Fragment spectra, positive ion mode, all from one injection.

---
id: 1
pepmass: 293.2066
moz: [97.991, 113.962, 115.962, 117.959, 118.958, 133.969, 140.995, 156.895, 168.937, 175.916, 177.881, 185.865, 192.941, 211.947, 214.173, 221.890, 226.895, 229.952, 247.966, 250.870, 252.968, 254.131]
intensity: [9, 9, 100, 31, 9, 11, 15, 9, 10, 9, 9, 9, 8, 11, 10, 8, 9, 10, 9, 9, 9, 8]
Best ion formula, uncertain: C16H30NaO3+. Another ion of the same compound would help confirm this. Some main peaks are unassigned, so the spectrum may be mixed. Elutes at 8.9 min.

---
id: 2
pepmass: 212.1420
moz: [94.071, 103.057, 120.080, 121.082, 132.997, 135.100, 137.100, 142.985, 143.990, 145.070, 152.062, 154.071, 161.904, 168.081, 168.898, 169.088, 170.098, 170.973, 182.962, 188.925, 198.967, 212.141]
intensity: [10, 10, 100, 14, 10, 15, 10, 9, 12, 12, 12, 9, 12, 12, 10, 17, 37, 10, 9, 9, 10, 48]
Ion C15H18N+, likely [M+H]+ of C15H17N; structure open. Elutes at 9.5 min.

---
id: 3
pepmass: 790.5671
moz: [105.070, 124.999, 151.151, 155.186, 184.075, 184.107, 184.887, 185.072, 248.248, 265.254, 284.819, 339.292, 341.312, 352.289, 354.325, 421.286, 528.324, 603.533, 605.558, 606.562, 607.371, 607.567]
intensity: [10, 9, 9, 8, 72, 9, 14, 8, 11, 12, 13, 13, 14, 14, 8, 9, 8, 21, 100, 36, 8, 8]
By mass alone: 105.070 C8H9+. Elutes at 13.5 min.

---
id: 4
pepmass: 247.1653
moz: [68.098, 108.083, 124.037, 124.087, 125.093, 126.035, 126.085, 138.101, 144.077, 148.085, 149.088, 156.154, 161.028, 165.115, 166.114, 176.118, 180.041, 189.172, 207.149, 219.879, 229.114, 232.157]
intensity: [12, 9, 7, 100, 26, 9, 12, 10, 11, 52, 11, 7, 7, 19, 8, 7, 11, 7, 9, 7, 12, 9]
Best ion formula, uncertain: C11H23N2O4+. Confidence 0.60. Elutes at 13.7 min.

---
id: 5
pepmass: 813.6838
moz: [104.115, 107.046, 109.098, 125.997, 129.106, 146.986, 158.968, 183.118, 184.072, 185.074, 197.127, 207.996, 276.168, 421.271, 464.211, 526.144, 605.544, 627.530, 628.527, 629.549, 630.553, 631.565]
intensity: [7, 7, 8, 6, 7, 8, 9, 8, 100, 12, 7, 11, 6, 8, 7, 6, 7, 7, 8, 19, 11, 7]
annotation: [null, "C2H7N2O3+", null, null, null, null, null, "C14H15+", "C5H15NO4P+", null, "C10H17N2O2+", null, null, null, null, null, null, null, null, null, "C37H77NO4P+ loss of C10H17NO2", null]
Ion C47H94N2O6P+, likely [M+H]+ of C47H93N2O6P; structure open. Likely class: Sphingolipids. Confidence 0.75. Elutes at 11.6 min.

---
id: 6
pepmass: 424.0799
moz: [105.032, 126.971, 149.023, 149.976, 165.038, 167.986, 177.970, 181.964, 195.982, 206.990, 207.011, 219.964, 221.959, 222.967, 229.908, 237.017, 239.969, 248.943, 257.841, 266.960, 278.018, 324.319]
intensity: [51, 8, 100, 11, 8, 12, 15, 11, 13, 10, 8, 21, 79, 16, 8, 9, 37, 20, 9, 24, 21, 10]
Tentative formulas, best first: C17H18N3O8S+, score 0.28. Elutes at 9.5 min.

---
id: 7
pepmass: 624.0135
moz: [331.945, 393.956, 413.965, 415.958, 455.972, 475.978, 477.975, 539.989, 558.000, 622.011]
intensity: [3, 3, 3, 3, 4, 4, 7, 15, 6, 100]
Reads as inorganic or metal-containing ion. Confidence 0.80. Elutes at 14.2 min.

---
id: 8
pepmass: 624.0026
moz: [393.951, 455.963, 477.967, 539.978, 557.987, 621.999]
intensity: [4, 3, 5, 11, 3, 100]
Reads as inorganic or metal-containing ion. Confidence 0.80. Elutes at 11.8 min.

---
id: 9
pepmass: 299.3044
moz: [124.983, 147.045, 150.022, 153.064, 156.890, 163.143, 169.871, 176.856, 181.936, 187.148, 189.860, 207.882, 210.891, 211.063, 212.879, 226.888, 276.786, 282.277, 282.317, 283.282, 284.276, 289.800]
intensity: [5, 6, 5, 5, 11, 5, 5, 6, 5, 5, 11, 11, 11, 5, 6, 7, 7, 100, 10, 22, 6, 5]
annotation: [null, null, null, null, null, null, null, null, null, null, null, null, null, null, null, null, null, "C18H36NO+ loss of NH3", null, null, null, null]
Ion C18H39N2O+, likely [M+H]+ of C18H38N2O; structure open. Confidence 0.81. Elutes at 8.4 min.

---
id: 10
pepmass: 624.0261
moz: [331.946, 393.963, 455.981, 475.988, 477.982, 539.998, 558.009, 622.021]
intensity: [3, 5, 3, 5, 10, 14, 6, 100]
Reads as inorganic or metal-containing ion. This scan alone may not settle the call. Confidence 0.64. Elutes at 13.2 min.

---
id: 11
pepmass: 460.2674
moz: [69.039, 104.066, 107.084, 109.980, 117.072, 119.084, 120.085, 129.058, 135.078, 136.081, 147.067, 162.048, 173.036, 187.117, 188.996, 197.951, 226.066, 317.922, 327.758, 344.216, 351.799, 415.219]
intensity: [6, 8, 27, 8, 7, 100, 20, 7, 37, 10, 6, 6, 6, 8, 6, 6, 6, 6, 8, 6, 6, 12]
annotation: [null, null, null, null, null, null, null, null, "C7H12NaO+", null, "C7H7N4+", null, null, null, null, null, null, null, null, null, null, null]
Best ion formula, uncertain: C25H35N5NaO2+. Confidence 0.57. Elutes at 7.9 min.

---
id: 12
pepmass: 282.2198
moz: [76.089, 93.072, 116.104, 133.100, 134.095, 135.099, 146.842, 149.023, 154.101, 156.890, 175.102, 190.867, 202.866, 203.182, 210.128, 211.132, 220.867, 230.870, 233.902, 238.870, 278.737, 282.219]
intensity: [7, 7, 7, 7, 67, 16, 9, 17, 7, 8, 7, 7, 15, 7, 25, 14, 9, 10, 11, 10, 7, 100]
Ion formula C20H28N+; adduct and structure open. This scan alone may not settle the call. Elutes at 11.5 min.

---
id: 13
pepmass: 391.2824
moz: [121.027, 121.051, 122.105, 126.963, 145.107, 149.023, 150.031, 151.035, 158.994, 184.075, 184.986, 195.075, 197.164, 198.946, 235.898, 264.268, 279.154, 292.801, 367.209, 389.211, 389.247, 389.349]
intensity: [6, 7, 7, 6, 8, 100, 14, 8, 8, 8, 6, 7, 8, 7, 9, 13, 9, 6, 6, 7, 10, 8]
annotation: ["C7H5O2+", null, null, null, null, "C8H5O3+", null, null, null, null, null, null, null, null, null, null, null, null, null, null, null, null]
Ion C24H39O4+, likely [M+H]+ of C24H38O4; structure open. Likely class: Benzene and substituted derivatives. Confidence 0.72. Elutes at 12.8 min.

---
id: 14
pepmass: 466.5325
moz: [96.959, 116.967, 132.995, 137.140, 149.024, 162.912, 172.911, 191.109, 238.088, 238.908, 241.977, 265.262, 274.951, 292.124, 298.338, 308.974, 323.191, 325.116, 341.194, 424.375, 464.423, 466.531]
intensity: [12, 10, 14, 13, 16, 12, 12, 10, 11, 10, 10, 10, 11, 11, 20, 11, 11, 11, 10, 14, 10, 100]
Best ion formula, uncertain: C32H68N+. This scan alone may not settle the call. Some main peaks are unassigned, so the spectrum may be mixed. Elutes at 13.3 min.

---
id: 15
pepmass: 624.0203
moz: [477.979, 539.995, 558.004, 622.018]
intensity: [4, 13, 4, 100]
Reads as inorganic or metal-containing ion. Confidence 0.80. Elutes at 11.7 min.

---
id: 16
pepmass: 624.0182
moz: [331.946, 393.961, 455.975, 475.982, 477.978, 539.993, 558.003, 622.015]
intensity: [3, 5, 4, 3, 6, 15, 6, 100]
Reads as inorganic or metal-containing ion. Confidence 0.80. Elutes at 13.0 min.

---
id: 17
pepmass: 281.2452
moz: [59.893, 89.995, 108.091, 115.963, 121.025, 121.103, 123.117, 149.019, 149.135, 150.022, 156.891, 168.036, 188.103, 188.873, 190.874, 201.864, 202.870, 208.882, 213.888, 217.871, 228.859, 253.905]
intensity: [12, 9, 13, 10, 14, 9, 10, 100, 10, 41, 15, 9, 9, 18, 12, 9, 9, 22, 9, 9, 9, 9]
Best ion formula, uncertain: C18H33O2+. This scan alone may not settle the call. Some main peaks are unassigned, so the spectrum may be mixed. Elutes at 9.9 min.

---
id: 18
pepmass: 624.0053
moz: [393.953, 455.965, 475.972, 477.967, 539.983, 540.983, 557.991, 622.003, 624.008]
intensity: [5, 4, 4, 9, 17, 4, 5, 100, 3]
Reads as inorganic or metal-containing ion. Confidence 0.80. Elutes at 14.1 min.

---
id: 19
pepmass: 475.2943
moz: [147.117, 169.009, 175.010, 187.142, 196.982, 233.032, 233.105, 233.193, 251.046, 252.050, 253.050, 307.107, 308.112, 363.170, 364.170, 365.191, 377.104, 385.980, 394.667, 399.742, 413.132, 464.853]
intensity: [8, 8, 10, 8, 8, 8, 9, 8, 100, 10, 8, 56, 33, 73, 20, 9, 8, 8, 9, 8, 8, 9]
annotation: ["C11H15+", null, null, null, null, null, null, null, "C12H12O4P+", null, null, "C16H20O4P+ loss of C12H24", null, "C20H28O4P+ loss of C8H16", null, null, null, null, null, null, null, null]
Best ion formula, uncertain: C28H44O4P+. Likely class: Organic phosphoric acids and derivatives. Confidence 0.60. Elutes at 11.5 min.
Candidates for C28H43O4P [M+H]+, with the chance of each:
- CC(C)(C)CC(C)(C)c1ccc(OP(=O)(O)Oc2ccc(C(C)(C)CC(C)(C)C)cc2)cc1 (29%)
- bis(4-tert-butylphenyl) 2-ethylhexyl phosphate, CCCCC(CC)COP(=O)(Oc1ccc(C(C)(C)C)cc1)Oc1ccc(C(C)(C)C)cc1 (12%)
- not listed (59%)

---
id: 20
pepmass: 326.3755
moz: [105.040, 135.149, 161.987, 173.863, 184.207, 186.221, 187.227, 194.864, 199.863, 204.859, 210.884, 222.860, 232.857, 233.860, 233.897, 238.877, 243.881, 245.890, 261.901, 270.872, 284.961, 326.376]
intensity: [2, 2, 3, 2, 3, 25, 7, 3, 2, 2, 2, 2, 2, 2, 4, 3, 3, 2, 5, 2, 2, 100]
Ion formula C22H48N+; adduct and structure open. This scan alone may not settle the call. Elutes at 10.1 min.

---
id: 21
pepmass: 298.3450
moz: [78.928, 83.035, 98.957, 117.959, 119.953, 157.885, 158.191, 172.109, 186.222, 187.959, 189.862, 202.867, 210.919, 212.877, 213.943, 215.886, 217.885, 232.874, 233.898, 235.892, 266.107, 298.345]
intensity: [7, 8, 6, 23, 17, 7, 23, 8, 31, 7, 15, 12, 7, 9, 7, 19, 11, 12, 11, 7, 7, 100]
Best ion formula, uncertain: C20H44N+. Elutes at 9.4 min.

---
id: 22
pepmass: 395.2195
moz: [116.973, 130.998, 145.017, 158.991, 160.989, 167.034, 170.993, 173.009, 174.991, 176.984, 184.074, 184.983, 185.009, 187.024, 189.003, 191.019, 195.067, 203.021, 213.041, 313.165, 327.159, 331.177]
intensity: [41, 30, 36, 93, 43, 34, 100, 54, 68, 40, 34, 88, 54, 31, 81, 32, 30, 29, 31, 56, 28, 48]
Reads as metal adduct ion. This scan alone may not settle the call. Confidence 0.56. Elutes at 11.4 min.

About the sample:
Source: Homo sapiens
MS platform: maXis
Preparation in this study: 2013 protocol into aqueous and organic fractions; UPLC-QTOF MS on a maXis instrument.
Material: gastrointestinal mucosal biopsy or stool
Method: aqueous extract, maXis
Project: Human dataset
MassIVE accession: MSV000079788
